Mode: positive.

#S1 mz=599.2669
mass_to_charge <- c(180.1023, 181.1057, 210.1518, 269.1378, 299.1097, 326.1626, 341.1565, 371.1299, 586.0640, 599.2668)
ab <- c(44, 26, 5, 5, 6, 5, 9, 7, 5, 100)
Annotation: Composition C27H44NaO13+; not identified further. This ion alone may not settle the call. tR 5.4 min.

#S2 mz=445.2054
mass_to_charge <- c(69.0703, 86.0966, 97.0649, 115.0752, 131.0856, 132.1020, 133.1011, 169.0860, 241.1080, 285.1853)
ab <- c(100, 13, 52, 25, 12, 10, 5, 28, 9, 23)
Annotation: By mass alone: 133.1011 C10H13+, 132.1020 C6H14NO2+, 131.0856 C10H11+, 97.0649 C6H9O+, 86.0966 C5H12N+, 69.0703 C5H9+. Formula: undetermined. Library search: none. tR 5.4 min.

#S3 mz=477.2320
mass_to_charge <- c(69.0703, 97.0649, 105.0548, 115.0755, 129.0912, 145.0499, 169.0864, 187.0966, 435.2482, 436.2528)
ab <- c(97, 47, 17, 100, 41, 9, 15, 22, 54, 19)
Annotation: By mass alone: 169.0864 C9H13O3+, 145.0499 C6H9O4+, 129.0912 C7H13O2+, 115.0755 C6H11O2+, 105.0548 C4H9O3+, 97.0649 C6H9O+, 69.0703 C5H9+. Formula: undetermined. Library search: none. tR 5.4 min.

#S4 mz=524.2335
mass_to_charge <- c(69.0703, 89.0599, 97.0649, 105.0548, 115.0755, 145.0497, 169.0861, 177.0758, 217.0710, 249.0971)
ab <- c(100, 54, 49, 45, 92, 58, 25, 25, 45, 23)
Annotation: C22H38NO13+; most likely C22H34O13 as [M+NH4]+. No structure assigned. Confidence 0.84. tR 5.3 min.
Fragment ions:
- 249.0971: C10H17O7+
- 217.0710: C9H13O6+
- 177.0758: C7H13O5+
- 169.0861: C9H13O3+
- 145.0497: C6H9O4+
- 115.0755: C6H11O2+
- 105.0548: C4H9O3+
- 97.0649: C6H9O+
- 89.0599: C4H9O2+
- 69.0703: C5H9+

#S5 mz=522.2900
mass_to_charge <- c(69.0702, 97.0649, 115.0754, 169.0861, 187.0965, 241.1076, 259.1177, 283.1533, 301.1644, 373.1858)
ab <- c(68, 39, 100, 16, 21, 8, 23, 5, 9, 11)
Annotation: Tentative formulas, best first: C24H44NO11+ (score 0.90, explains 88%). The first would be C24H40O11 as [M+NH4]+. Under C24H44NO11+: main product ions: 373.1858 C18H29O8+, 301.1644 C15H25O6+, 283.1533 C15H23O5+, 259.1177 C12H19O6+, 241.1076 C12H17O5+, 187.0965 C9H15O4+, 169.0861 C9H13O3+, 115.0754 C6H11O2+, 97.0649 C6H9O+, 69.0702 C5H9+. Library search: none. tR 5.1 min.

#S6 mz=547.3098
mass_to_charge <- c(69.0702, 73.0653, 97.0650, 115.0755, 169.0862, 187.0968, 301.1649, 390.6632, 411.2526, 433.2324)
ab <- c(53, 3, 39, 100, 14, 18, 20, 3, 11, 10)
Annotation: Ion formula probably C27H47O11+. This ion alone may not settle the call. Confidence 0.76. tR 5.5 min.
Fragment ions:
- 411.2526: C26H35O4+
- 301.1649: C15H25O6+
- 187.0968: C9H15O4+
- 169.0862: C9H13O3+
- 115.0755: C6H11O2+
- 97.0650: C6H9O+
- 69.0702: C5H9+

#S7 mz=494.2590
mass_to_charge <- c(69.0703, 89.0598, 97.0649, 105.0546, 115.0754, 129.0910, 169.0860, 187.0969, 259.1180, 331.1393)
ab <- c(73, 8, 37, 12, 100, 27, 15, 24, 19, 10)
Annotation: Tentative formulas, best first: C22H40NO11+ (score 0.87, explains 93%). The first would be C22H36O11 as [M+NH4]+. Under C22H40NO11+: fragment formulas: 331.1393 C15H23O8+, 259.1180 C12H19O6+, 187.0969 C9H15O4+, 169.0860 C9H13O3+, 129.0910 C7H13O2+, 115.0754 C6H11O2+, 105.0546 C4H9O3+, 97.0649 C6H9O+, 89.0598 C4H9O2+, 69.0703 C5H9+. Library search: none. tR 5.4 min.

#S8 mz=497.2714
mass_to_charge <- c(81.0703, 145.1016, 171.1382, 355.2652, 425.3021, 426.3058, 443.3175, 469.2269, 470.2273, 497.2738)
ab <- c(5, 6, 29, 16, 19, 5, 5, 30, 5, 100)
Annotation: By mass alone: 171.1382 C10H19O2+, 145.1016 C11H13+, 81.0703 C6H9+. Formula: undetermined. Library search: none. tR 5.3 min.

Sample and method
Species: Rattus norvegicus
Mass spectrometer: Q Exactive
Preparation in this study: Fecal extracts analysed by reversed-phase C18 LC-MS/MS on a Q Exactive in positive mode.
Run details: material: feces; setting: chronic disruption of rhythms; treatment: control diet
Title: ONR Primary - Rat - fecal
Keywords: ONR, Stool, metabolomics, sleep, GNPS
Accession: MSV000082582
